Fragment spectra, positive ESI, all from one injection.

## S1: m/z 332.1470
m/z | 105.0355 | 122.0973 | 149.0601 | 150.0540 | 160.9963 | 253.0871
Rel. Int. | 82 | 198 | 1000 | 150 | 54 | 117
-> Likely Diethylene glycol dibenzoate, O=C(OCCOCCOC(=O)c1ccccc1)c1ccccc1 (C18H18O5, [M+NH4]+). Confidence 0.82. RT 0.9 min.
Ranked candidates for C18H18O5 [M+NH4]+: 0.82 Diethylene glycol dibenzoate, O=C(OCCOCCOC(=O)c1ccccc1)c1ccccc1 | 0.18 not listed
Peak assignments: 253.0871 C16H13O3+ (C2H9NO2 lost) | 150.0540 C8H8NO2+ (C10H14O3 lost) | 149.0601 C9H9O2+ (*CCOC(=O)c1ccccc1)

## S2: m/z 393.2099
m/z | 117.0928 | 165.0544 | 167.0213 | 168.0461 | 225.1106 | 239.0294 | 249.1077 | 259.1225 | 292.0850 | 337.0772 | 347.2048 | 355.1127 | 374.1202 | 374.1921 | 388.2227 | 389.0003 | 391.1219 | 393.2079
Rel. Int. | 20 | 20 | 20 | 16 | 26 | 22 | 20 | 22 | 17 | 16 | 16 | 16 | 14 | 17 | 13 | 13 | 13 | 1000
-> Best ion formula, uncertain: C16H34NaO9+. Another ion of the same compound would help confirm this. RT 2.5 min.

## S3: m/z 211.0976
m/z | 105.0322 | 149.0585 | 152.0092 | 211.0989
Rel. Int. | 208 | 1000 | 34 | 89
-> Likely 2-(2-Hydroxyethoxy)ethyl benzoate, O=C(OCCOCCO)c1ccccc1 (C11H14O4, [M+H]+). Confidence 0.71. RT 0.9 min.
Ranked candidates for C11H14O4 [M+H]+: 0.71 2-(2-Hydroxyethoxy)ethyl benzoate, O=C(OCCOCCO)c1ccccc1 | 0.29 not listed
Peak assignments: 211.0989 C11H15O4+ precursor | 149.0585 C9H9O2+ (*CCOC(=O)c1ccccc1) | 105.0322 C7H5O+ benzoyl

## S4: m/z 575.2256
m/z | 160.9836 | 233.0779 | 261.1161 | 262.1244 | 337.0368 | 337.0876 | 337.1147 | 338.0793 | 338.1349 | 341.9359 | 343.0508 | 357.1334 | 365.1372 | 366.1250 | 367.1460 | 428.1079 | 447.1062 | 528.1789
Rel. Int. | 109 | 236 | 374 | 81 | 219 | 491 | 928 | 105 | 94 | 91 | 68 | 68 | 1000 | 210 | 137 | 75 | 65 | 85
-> Likely formula C31H36O9 ([M+Na]+, ion C31H36NaO9+). A better scan would help confirm this. Confidence 0.73. RT 0.9 min.
Peak assignments: 447.1062 C23H20NaO8+ (C8H16O lost) | 337.0876 C14H18NaO8+ | 233.0779 C11H14NaO4+

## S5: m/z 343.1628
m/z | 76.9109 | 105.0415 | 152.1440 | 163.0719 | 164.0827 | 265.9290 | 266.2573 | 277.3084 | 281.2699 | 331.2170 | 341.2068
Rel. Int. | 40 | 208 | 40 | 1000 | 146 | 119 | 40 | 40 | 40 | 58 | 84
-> Ranked ion formulas (unconfirmed): C19H23N2O4+ (score 0.25, explains 53%). RT 1.7 min.

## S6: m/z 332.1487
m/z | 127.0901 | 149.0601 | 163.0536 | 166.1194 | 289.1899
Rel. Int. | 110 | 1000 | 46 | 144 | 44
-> Best ion formula, uncertain: C18H22NO5+. Confidence 0.79. RT 1.6 min.
Peak assignments: 163.0536 C13H7+ (C5H15NO5 lost) | 149.0601 C9H9O2+ (C9H13NO3 lost)

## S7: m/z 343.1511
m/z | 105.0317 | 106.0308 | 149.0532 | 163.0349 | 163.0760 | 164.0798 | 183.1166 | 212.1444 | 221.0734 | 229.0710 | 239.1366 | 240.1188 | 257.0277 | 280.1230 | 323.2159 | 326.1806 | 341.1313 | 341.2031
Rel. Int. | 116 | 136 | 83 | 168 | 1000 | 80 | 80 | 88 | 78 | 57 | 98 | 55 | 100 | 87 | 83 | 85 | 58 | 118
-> Likely Di(propylene glycol) dibenzoate, CC(COCC(C)OC(=O)c1ccccc1)OC(=O)c1ccccc1 (C20H22O5, [M+H]+). Confidence 0.81. RT 2.4 min.
Ranked candidates for C20H22O5 [M+H]+: 0.81 Di(propylene glycol) dibenzoate, CC(COCC(C)OC(=O)c1ccccc1)OC(=O)c1ccccc1 | 0.19 not listed
Peak assignments: 183.1166 C14H15+ (C6H8O5 lost) | 163.0760 C10H11O2+ (*CC(C)OC(=O)c1ccccc1)

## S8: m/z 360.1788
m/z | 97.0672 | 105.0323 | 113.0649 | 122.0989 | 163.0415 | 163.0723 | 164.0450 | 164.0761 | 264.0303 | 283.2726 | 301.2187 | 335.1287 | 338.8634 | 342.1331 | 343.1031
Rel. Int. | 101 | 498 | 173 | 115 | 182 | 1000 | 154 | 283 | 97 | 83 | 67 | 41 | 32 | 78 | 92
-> Composition C20H26NO5+; not identified further. A better scan would help confirm this. Much of the strong signal is not assigned to this ion. RT 0.9 min.

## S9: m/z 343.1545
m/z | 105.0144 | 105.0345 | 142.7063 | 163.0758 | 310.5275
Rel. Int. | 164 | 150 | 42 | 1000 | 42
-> [M+H]+ of C20H22O5; best candidate, uncertain: Di(propylene glycol) dibenzoate, CC(COCC(C)OC(=O)c1ccccc1)OC(=O)c1ccccc1. Class: Benzene and substituted derivatives. A better scan would help confirm this. Confidence 0.54. RT 1.7 min.
Ranked candidates for C20H22O5 [M+H]+: 0.54 Di(propylene glycol) dibenzoate, CC(COCC(C)OC(=O)c1ccccc1)OC(=O)c1ccccc1 | 0.18 2-(2-benzoyloxypropoxy)propyl benzoate, CC(COC(=O)c1ccccc1)OCC(C)OC(=O)c1ccccc1 | 0.06 3-(3-benzoyloxypropoxy)propyl benzoate, O=C(OCCCOCCCOC(=O)c1ccccc1)c1ccccc1 | 0.06 2-(1-benzoyloxypropan-2-yloxy)propyl benzoate, CC(COC(=O)c1ccccc1)OC(C)COC(=O)c1ccccc1 | 0.16 not listed
Peak assignments: 163.0758 C10H11O2+ (C10H12O3 lost) | 105.0345 C7H5O+

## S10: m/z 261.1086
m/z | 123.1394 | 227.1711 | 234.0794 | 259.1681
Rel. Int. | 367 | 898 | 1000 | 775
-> Best ion formula, uncertain: C15H17O4+. A better scan would help confirm this. RT 0.9 min.

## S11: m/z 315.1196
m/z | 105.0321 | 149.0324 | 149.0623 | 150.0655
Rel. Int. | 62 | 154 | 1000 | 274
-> Best ion formula, uncertain: C18H19O5+. A better scan would help confirm this. Much of the strong signal is not assigned to this ion. RT 1.3 min.

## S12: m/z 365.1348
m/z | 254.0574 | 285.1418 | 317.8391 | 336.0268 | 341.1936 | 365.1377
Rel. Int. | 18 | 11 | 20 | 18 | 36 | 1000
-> Best ion formula, uncertain: C20H22NaO5+. A better scan would help confirm this. RT 1.3 min.

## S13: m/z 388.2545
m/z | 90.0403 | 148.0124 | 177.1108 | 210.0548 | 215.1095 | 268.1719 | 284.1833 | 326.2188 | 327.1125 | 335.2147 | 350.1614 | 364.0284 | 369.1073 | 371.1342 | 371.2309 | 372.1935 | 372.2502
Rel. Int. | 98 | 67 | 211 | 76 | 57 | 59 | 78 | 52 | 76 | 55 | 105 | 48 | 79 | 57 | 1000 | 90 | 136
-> Best ion formula, uncertain: C16H38NO9+. Another ion of the same compound would help confirm this. Confidence 0.75. RT 2.4 min.
Peak assignments: 371.2309 C16H35O9+ (NH3 lost) | 326.2188 C14H32NO7+ (C2H6O2 lost) | 284.1833 C15H26NO4+ (CH12O5 lost) | 177.1108 C8H17O4+

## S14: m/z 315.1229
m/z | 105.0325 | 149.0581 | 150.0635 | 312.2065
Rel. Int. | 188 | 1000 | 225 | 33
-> Likely Diethylene glycol dibenzoate, O=C(OCCOCCOC(=O)c1ccccc1)c1ccccc1 (C18H18O5, [M+H]+). A better scan would help confirm this. Confidence 0.87. RT 0.8 min.
Ranked candidates for C18H18O5 [M+H]+: 0.87 Diethylene glycol dibenzoate, O=C(OCCOCCOC(=O)c1ccccc1)c1ccccc1 | 0.13 not listed
Peak assignments: 149.0581 C9H9O2+ (*CCOC(=O)c1ccccc1) | 105.0325 C7H5O+ benzoyl

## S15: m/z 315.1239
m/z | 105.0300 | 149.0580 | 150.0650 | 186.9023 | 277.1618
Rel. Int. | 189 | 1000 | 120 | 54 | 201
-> Composition C18H19O5+; not identified further. A better scan would help confirm this. Much of the strong signal is not assigned to this ion. RT 1.9 min.

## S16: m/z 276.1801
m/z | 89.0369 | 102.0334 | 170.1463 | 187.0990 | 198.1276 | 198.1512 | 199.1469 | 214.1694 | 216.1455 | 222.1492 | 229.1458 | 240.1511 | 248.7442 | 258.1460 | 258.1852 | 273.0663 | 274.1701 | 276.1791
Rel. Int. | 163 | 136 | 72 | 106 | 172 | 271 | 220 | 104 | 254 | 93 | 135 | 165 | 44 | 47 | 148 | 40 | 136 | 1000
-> Composition C13H26NO5+; not identified further. A better scan would help confirm this. RT 2.3 min.

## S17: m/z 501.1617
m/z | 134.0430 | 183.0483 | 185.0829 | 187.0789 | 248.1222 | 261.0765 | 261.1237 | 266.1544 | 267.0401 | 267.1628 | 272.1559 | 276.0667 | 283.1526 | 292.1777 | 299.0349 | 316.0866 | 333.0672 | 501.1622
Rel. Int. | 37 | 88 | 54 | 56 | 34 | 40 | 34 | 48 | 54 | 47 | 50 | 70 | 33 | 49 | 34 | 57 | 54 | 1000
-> Best ion formula, uncertain: C20H30NaO13+. Another ion of the same compound would help confirm this. Confidence 0.65. RT 2.2 min.
Peak assignments: 501.1622 C20H30NaO13+ precursor | 333.0672 C9H17O13+ (C11H13Na lost) | 299.0349 C10H12NaO9+ | 261.0765 C14H13O5+ | 185.0829 C9H13O4+ | 183.0483 C5H11O7+

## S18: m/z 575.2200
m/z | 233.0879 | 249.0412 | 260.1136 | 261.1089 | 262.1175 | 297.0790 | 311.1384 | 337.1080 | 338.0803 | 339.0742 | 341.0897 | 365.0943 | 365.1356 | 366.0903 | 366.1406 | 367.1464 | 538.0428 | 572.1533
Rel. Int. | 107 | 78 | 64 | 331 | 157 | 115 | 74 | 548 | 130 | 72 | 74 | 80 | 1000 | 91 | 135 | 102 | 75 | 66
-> Likely formula C31H36O9 ([M+Na]+, ion C31H36NaO9+). Confidence 0.73. RT 2.1 min.
Peak assignments: 341.0897 C15H17O9+ | 339.0742 C15H15O9+ | 311.1384 C21H20NaO+ | 297.0790 C17H13O5+ | 261.1089 C13H18NaO4+ | 249.0412 C12H9O6+

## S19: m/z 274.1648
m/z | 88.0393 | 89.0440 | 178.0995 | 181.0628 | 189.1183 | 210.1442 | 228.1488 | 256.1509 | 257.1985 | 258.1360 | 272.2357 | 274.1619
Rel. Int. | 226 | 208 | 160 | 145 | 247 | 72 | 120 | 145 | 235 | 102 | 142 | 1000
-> Best ion formula, uncertain: C13H24NO5+. A better scan would help confirm this. RT 2.3 min.

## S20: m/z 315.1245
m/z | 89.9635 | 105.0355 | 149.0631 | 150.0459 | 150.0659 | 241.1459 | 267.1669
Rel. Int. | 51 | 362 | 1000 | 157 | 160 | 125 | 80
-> Composition C18H19O5+; not identified further. A better scan would help confirm this. Much of the strong signal is not assigned to this ion. RT 1.4 min.

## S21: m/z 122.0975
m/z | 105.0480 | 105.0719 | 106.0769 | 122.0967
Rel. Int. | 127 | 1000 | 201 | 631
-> Composition C8H12N+; not identified further. A better scan would help confirm this. RT 0.9 min.

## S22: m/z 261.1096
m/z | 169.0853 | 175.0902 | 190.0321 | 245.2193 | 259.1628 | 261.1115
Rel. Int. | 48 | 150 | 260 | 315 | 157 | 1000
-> Best ion formula, uncertain: C15H17O4+. A better scan would help confirm this. RT 1.7 min.

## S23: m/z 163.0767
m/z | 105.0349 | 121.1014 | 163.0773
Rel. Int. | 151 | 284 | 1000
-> Composition C10H11O2+; not identified further. A better scan would help confirm this. RT 2.5 min.

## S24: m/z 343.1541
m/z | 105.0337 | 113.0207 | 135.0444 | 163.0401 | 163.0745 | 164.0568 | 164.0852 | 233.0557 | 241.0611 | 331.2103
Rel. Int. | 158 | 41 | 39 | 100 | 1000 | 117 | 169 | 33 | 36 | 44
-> [M+H]+ of C20H22O5; best candidate, uncertain: Di(propylene glycol) dibenzoate, CC(COCC(C)OC(=O)c1ccccc1)OC(=O)c1ccccc1. A better scan would help confirm this. Confidence 0.53. RT 0.9 min.
Ranked candidates for C20H22O5 [M+H]+: 0.53 Di(propylene glycol) dibenzoate, CC(COCC(C)OC(=O)c1ccccc1)OC(=O)c1ccccc1 | 0.09 2-(2-benzoyloxypropoxy)propyl benzoate, CC(COC(=O)c1ccccc1)OCC(C)OC(=O)c1ccccc1 | 0.08 3-(3-benzoyloxypropoxy)propyl benzoate, O=C(OCCCOCCCOC(=O)c1ccccc1)c1ccccc1 | 0.05 3-(2-benzoyloxypropoxy)propyl benzoate, CC(COCCCOC(=O)c1ccccc1)OC(=O)c1ccccc1 | 0.25 not listed
Peak assignments: 163.0745 C10H11O2+ (C10H12O3 lost) | 163.0401 C9H7O3+ (C11H16O2 lost) | 105.0337 C7H5O+

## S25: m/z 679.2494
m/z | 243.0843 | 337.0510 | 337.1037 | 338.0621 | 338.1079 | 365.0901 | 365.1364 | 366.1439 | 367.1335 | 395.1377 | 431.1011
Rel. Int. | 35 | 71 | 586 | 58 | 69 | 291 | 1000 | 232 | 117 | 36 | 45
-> Best ion formula, uncertain: C35H35N8O5S+. A better scan would help confirm this. Confidence 0.53. RT 1.9 min.
Ranked candidates for C35H34N8O5S [M+H]+: 0.16 [C-]#[N+]C(=Cc1cc2c(s1)-c1ccc(N(C)CCOC(=O)NCc3ccc(COc4nc(N)nc5nc[nH]c45)cc3)cc1C2(C)C)C(=O)OC | 0.05 COC(=O)C(C#N)=Cc1cc2c(s1)-c1ccc(N(C)CCOC(=O)NCc3ccc(COc4nc(N)nc5nc[nH]c45)cc3)cc1C2(C)C | 0.79 not listed

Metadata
Species: Homo sapiens
Instrument: maXis
Clinical group: deceased
Method: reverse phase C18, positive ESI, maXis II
Extract: 80% methanol
Treatment: decomposition of donor body outdoors
Material: skin swab
Title: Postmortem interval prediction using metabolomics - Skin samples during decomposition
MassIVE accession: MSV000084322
